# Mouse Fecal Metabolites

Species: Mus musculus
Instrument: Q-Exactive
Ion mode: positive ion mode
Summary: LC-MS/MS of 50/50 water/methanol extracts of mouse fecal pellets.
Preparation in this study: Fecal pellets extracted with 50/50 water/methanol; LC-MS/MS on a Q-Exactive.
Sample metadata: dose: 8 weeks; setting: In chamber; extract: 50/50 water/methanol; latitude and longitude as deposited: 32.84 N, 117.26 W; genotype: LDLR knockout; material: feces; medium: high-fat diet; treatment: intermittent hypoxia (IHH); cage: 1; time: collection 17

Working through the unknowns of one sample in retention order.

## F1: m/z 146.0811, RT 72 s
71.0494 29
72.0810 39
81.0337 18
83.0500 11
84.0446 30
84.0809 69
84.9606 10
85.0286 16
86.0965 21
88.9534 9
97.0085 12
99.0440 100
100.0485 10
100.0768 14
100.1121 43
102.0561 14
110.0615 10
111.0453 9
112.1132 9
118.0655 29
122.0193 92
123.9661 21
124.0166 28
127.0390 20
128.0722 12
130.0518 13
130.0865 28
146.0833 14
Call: The ion is C6H12NO3+. This scan alone may not settle the call.

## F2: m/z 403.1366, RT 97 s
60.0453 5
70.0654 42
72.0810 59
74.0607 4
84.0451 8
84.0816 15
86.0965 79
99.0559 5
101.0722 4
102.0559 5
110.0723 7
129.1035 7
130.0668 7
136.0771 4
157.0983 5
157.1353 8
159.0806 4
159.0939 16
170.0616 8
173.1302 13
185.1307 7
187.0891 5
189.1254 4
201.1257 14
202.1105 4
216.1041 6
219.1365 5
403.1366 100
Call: Small ions: 102.0559 C4H8NO2+, 99.0559 C4H7N2O+, 86.0965 C5H12N+, 84.0816 C5H10N+, 84.0451 C4H6NO+, 74.0607 C3H8NO+, 72.0810 C4H10N+, 70.0654 C4H8N+, 60.0453 C2H6NO+. Commonly read as 86.0965 (leucine or isoleucine immonium), 84.0816 (lysine or pipecolate immonium), 70.0654 (proline immonium), though other structures fit.

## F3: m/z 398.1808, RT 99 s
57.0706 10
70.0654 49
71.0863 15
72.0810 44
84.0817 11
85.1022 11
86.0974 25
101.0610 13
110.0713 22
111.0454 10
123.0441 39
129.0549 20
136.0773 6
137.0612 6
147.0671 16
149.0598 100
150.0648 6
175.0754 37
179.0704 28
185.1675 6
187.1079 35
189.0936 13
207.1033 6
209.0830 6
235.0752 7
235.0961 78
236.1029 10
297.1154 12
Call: Small ions: 129.0549 C6H9O3+, 86.0974 C5H12N+, 85.1022 C6H13+, 84.0817 C5H10N+, 72.0810 C4H10N+, 71.0863 C5H11+, 70.0654 C4H8N+, 57.0706 C4H9+. Commonly read as 86.0974 (leucine or isoleucine immonium), 70.0654 (proline immonium), though other structures fit.
